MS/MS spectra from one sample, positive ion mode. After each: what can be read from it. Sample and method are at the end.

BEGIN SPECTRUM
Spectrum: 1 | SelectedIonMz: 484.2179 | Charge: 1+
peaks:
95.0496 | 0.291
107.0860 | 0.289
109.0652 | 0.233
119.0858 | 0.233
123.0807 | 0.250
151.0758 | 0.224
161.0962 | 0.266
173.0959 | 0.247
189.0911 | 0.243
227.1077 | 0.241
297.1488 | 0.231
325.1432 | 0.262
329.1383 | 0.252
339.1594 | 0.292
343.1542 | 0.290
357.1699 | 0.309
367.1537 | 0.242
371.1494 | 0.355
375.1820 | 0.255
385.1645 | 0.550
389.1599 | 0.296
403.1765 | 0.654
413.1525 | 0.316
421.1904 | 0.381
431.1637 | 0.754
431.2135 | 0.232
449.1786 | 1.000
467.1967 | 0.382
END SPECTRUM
Likely formula C23H30O10 ([M+NH4]+, ion C23H34NO10+). Elutes at 6.0 min.
Peaks:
95.0496 = C6H7O+
107.0860 = C8H11+
109.0652 = C7H9O+
119.0858 = C9H11+
123.0807 = C8H11O+
151.0758 = C9H11O2+
161.0962 = C11H13O+
173.0959 = C12H13O+
189.0911 = C12H13O2+
227.1077 = C15H15O2+
339.1594 = C21H23O4+
343.1542 = C20H23O5+
357.1699 = C21H25O5+
371.1494 = C21H23O6+
375.1820 = C21H27O6+
389.1599 = C21H25O7+ (C2H9NO3 lost)
403.1765 = C22H27O7+ (CH7NO3 lost)

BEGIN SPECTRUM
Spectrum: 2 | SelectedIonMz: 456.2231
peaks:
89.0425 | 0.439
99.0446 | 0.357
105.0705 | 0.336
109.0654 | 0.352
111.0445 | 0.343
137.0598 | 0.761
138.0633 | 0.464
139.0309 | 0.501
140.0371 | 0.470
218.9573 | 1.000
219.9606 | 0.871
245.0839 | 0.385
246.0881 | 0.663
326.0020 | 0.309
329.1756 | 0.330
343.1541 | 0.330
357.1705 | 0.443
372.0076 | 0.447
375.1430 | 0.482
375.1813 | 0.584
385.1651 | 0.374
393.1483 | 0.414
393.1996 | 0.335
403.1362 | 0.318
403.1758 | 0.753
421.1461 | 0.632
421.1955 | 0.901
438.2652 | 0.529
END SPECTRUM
Ion formula C22H34NO9+; adduct and structure open. Elutes at 5.9 min.

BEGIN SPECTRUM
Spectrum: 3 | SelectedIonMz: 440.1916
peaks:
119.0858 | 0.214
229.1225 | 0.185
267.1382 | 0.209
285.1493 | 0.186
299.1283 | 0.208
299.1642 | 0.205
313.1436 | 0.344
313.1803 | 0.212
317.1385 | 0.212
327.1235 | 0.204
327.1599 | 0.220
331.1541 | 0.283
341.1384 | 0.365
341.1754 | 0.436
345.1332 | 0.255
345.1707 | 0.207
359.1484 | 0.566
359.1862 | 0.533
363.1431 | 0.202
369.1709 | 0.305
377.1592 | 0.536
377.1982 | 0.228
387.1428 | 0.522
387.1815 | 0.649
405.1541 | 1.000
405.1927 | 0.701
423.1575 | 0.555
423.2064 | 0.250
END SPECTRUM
Likely formula C21H26O9 ([M+NH4]+, ion C21H30NO9+). Elutes at 6.0 min.

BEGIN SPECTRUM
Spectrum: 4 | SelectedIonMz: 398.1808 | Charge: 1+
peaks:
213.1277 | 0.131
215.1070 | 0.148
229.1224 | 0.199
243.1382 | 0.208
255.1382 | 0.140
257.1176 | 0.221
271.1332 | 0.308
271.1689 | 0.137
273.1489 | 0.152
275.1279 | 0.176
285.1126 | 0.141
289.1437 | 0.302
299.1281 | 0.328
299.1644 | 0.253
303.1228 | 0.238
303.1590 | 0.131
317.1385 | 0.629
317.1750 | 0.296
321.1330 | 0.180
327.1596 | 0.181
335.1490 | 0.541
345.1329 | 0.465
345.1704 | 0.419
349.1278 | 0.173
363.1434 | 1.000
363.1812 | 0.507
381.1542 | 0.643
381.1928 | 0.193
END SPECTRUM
Likely formula C19H24O8 ([M+NH4]+, ion C19H28NO8+). Elutes at 5.8 min.
Peaks:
213.1277 = C15H17O+
215.1070 = C14H15O2+
229.1224 = C15H17O2+
243.1382 = C16H19O2+
255.1382 = C17H19O2+
257.1176 = C16H17O3+
271.1332 = C17H19O3+
273.1489 = C17H21O3+
275.1279 = C16H19O4+
285.1126 = C17H17O4+
289.1437 = C17H21O4+
299.1281 = C18H19O4+ (CH9NO4 lost)
303.1228 = C17H19O5+ (C2H9NO3 lost)
303.1590 = C18H23O4+ (CH5NO4 lost)
317.1385 = C18H21O5+ (CH7NO3 lost)
335.1490 = C18H23O6+ (CH5NO2 lost)

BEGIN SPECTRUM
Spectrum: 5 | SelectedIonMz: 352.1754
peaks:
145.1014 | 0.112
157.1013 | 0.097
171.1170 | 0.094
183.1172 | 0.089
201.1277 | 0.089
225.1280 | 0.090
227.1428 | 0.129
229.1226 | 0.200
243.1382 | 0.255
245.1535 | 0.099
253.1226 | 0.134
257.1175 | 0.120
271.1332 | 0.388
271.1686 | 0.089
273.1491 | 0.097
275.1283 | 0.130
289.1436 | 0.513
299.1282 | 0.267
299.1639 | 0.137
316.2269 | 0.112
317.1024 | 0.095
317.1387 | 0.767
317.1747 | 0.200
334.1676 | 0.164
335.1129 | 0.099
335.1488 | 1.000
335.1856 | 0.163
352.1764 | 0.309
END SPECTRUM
Likely formula C18H22O6 ([M+NH4]+, ion C18H26NO6+). Elutes at 5.8 min.
Peaks:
157.1013 = C12H13+
171.1170 = C13H15+
183.1172 = C14H15+
201.1277 = C14H17O+
225.1280 = C16H17O+
229.1226 = C15H17O2+
243.1382 = C16H19O2+
245.1535 = C16H21O2+
253.1226 = C17H17O2+ (CH9NO4 lost)
257.1175 = C16H17O3+ (C2H9NO3 lost)
271.1332 = C17H19O3+ (CH7NO3 lost)
273.1491 = C17H21O3+ (CH5NO3 lost)
275.1283 = C16H19O4+ (C2H7NO2 lost)
289.1436 = C17H21O4+ (CH5NO2 lost)
299.1282 = C18H19O4+ (2 H2O + NH3 lost)
317.1387 = C18H21O5+ (H2O + NH3 lost)
352.1764 = precursor

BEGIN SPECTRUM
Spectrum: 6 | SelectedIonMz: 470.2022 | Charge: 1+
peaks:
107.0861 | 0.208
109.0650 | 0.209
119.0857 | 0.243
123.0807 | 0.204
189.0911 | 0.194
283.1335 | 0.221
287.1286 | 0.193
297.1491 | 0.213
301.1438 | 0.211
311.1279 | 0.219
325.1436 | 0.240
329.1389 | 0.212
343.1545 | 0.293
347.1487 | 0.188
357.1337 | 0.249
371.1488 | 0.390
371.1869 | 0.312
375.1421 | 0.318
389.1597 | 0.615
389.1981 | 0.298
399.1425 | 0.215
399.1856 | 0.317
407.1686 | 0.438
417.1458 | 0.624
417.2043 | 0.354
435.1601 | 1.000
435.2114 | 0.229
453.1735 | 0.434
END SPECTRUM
Likely formula C22H28O10 ([M+NH4]+, ion C22H32NO10+). Elutes at 5.9 min.

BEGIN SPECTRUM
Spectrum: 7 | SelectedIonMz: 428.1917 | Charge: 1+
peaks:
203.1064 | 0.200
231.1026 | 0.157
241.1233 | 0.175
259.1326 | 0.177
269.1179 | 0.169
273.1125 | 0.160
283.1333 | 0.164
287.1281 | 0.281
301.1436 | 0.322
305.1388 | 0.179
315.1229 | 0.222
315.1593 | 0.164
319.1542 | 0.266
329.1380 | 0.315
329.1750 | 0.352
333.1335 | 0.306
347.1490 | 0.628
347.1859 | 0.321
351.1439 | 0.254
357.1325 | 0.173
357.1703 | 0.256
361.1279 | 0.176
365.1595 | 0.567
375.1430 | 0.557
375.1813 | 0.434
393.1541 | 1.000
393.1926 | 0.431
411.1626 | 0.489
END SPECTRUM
Likely formula C20H26O9 ([M+NH4]+, ion C20H30NO9+). Elutes at 5.9 min.

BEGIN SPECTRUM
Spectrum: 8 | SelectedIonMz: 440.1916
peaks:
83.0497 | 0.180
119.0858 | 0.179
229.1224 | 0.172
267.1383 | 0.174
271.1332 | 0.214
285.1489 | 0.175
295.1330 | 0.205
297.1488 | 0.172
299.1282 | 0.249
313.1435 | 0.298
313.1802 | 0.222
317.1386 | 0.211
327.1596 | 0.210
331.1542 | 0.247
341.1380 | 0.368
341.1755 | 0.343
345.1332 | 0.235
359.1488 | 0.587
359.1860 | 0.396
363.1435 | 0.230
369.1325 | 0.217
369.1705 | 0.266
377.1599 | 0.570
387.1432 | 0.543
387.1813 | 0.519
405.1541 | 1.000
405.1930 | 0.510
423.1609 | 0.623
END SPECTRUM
Likely formula C21H26O9 ([M+NH4]+, ion C21H30NO9+). Elutes at 5.8 min.

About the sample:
Source given for the study: environmental samples
Instrument: Q Exactive
Preparation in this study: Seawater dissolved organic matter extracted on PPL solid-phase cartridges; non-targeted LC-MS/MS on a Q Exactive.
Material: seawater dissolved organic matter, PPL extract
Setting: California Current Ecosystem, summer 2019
Extract: PPL solid-phase extraction
Data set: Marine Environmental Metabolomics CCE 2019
